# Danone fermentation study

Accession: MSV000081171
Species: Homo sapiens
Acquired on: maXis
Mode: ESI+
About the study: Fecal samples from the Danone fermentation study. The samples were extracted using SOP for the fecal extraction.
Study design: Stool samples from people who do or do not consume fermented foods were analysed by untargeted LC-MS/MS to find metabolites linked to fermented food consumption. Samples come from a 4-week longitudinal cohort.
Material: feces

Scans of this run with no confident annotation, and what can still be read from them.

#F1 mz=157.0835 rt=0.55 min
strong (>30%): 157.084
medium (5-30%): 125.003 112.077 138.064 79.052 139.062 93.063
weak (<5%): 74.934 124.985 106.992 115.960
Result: Best ion formula, uncertain: C6H14NaO3+. The call may need more than this one scan.

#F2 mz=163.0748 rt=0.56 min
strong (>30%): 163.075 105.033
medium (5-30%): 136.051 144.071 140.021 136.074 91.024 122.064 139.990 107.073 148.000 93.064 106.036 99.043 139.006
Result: The ion is C10H11O2+. This scan alone may not settle the call. Confidence 0.96.
Ranked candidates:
- Allyl benzoate, C=CCOC(=O)c1ccccc1 as [M+H]+ 34%
- Benzoylacetone, CC(=O)CC(=O)c1ccccc1 as [M+H]+ 10%
- 3-hydroxypropyl benzoate, O=C(OCCCO)c1ccccc1 as [M+H-H2O]+ 5%
- other 51%
Assigned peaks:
- 99.043 C5H7O2+
- 105.033 C7H5O+
- 136.051 C8H8O2+•
- 163.075 precursor

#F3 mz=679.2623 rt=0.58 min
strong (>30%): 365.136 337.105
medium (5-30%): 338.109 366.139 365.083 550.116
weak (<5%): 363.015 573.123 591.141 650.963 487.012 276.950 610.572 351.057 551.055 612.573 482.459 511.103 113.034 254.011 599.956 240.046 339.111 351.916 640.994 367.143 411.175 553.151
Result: Ranked ion formulas (unconfirmed): C37H40N2NaO9+ (score 0.08, explains 58%).

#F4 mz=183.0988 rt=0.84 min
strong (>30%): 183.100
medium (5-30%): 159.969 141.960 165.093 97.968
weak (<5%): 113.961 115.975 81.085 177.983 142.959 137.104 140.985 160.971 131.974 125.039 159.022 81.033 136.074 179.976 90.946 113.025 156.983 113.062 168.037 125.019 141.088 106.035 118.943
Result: Likely inorganic or metal-containing ion. This scan alone may not settle the call. Confidence 0.78.

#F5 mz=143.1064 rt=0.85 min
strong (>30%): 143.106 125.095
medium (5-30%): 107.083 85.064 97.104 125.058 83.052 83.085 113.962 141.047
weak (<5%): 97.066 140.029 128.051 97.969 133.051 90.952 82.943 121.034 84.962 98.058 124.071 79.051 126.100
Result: The ion is C8H15O2+. This scan alone may not settle the call. Confidence 0.95.
Ranked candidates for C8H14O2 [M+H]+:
- gamma-Octanolactone, CCCCC1CCC(=O)O1 24%
- CCCC1CCCC(=O)O1 14%
- other 62%
Assigned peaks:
- 83.085 C6H11+
- 85.064 C5H9O+
- 125.095 C8H13O+
- 143.106 precursor

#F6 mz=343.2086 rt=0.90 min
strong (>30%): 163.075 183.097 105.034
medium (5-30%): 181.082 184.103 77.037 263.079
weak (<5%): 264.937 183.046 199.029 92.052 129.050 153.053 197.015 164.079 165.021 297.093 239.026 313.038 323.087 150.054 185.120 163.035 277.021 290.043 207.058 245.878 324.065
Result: The ion is C16H32NaO6+. This scan alone may not settle the call. Confidence 0.97.
Assigned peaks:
- 105.034 C7H5O+
- 163.075 C10H11O2+
- 181.082 C8H14NaO3+

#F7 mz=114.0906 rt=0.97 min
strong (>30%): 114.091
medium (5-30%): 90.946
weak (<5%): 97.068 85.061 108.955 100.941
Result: Likely inorganic or metal-containing ion. This scan alone may not settle the call. Confidence 0.78.

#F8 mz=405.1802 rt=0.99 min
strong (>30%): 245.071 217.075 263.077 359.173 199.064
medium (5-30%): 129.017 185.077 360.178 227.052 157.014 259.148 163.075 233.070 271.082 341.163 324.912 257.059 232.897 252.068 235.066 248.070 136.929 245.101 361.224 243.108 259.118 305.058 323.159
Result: Best ion formula, uncertain: C24H25N2O4+. This scan alone may not settle the call. Confidence 0.77.
Assigned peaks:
- 163.075 C10H11O2+
- 217.075 C15H9N2+
- 233.070 C15H9N2O+
- 245.071 C16H9N2O+
- 248.070 C16H10NO2+
- 259.148 C20H19+
- 271.082 C15H13NO4+•
